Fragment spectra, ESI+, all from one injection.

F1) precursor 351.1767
123.0407 363
179.0661 263
193.0828 244
223.0938 202
235.0931 608 C11H16NaO4+
235.1304 177
237.1092 330
293.1348 999 C14H22NaO5+ (C3H6O lost)
349.1951 312
351.1780 582 precursor
Likely formula C17H28O6 ([M+Na]+, ion C17H28NaO6+). (p = 0.83). RT 12.4 min.

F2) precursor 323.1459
109.0985 185
123.0797 212
137.0942 220 C7H14NaO+
179.0653 232
209.0773 261
235.1307 233
265.1035 631 C12H18NaO5+ (C3H6O lost)
267.1190 237
321.1665 175
323.1445 999 precursor
Tentative composition C15H24NaO6+. The call may need more than this one scan. (p = 0.56). RT 11.8 min.

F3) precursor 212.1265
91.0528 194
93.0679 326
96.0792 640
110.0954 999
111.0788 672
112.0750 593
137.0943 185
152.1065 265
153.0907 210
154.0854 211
Mass differences fit C2H4O2 to 152.1065, C2H5NO2 to 137.0943. RT 13.1 min.

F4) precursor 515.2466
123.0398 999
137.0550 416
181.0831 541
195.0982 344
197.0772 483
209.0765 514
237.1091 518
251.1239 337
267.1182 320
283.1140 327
Tentative composition C21H35N6O9+. The call may need more than this one scan. (p = 0.76). RT 12.1 min.

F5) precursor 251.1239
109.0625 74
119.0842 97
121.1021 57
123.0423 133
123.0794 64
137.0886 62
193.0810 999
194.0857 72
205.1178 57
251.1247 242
Tentative composition C12H20NaO4+. A better scan would help confirm this. Some main peaks are unassigned, so the spectrum may be mixed. RT 13.1 min.

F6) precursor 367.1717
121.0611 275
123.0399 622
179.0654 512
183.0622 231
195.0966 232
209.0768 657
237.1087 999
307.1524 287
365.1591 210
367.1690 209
Tentative composition C17H28NaO7+. The call may need more than this one scan. RT 12.3 min.

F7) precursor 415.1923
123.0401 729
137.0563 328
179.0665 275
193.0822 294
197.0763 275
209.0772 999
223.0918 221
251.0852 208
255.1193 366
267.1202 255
Tentative composition C18H32NaO9+. This ion alone may not settle the call. (p = 0.74). RT 12.7 min.

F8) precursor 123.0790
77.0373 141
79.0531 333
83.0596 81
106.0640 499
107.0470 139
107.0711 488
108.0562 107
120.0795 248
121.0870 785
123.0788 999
Mass differences fit C2H6O to 77.0373. Low-mass fragments fit 83.0596 C4H7N2+. RT 13.2 min.

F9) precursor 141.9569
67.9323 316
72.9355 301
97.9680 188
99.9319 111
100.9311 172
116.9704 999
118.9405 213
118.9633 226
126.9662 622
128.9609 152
Reads as inorganic or metal-containing ion. (p = 0.80). RT 13.2 min.

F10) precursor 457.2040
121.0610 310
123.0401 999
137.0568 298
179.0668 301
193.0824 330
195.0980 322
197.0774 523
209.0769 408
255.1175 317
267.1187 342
Likely formula C20H34O10 ([M+Na]+, ion C20H34NaO10+). A better scan would help confirm this. (p = 0.78). RT 13.0 min.

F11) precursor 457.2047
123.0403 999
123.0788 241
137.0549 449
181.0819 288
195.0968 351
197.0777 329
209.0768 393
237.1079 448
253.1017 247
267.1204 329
Tentative composition C20H34NaO10+. A better scan would help confirm this. RT 12.0 min.

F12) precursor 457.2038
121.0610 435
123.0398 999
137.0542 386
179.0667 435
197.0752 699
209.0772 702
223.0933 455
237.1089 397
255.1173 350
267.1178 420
Tentative composition C20H34NaO10+. A better scan would help confirm this. RT 12.5 min.

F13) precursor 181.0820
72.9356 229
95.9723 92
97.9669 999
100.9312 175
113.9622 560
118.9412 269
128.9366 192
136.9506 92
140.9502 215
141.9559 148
Reads as inorganic or metal-containing ion. (p = 0.80). RT 13.4 min.

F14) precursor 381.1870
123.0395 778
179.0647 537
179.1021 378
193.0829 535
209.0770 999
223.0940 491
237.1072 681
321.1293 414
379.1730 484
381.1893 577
Composition C18H30NaO7+; not identified further. A better scan would help confirm this. RT 12.6 min.

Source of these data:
Source given for the study: food metagenome
Instrument: maXis
Sample metadata: method: C18 reverse phase UHPLC, ESI positive, Bruker maXis impact HD
Title: GFOP - Food - Beverage - Data set 1
MassIVE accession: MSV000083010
